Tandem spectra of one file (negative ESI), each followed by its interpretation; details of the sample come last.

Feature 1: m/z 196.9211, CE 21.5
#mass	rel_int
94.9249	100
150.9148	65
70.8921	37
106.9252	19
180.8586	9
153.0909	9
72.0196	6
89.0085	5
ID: Likely inorganic or metal-containing ion. Estimated probability 0.80. RT = 2460 s

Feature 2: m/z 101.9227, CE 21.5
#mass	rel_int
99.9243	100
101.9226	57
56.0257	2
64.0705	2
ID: Likely inorganic or metal-containing ion. A better scan would help confirm this. Estimated probability 0.78. The spectrum may be mixed. RT = 2459 s

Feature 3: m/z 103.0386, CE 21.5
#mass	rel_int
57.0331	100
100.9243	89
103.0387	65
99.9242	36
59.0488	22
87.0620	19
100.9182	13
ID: Losses from the precursor: CH2O2 to 57.0331. No formula scored well. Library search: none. The spectrum may be mixed. RT = 2459 s

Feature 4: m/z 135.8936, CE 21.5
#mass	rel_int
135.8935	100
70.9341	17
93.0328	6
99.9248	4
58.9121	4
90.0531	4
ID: Likely inorganic or metal-containing ion. Estimated probability 0.65. RT = 2459 s

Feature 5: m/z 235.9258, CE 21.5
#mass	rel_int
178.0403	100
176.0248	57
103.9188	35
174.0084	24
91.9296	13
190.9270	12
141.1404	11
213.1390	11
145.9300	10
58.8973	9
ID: Likely inorganic or metal-containing ion. A better scan would help confirm this. Estimated probability 0.78. RT = 2460 s

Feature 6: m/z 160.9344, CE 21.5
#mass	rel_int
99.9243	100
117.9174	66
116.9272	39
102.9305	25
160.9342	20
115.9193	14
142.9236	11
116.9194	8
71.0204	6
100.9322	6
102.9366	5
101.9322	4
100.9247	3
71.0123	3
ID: Likely inorganic or metal-containing ion. Estimated probability 0.80. The spectrum may be mixed. RT = 2460 s

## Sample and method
Species: Solanum lycopersicum
Acquired on: Thermo Q Exactive Plus Orbitrap
Extract: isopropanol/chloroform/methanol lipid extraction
Treatment: hypoxia (48 h waterlogging)
Method: C30 reversed phase, negative mode
Strain: Moneymaker
Material: roots
Sample: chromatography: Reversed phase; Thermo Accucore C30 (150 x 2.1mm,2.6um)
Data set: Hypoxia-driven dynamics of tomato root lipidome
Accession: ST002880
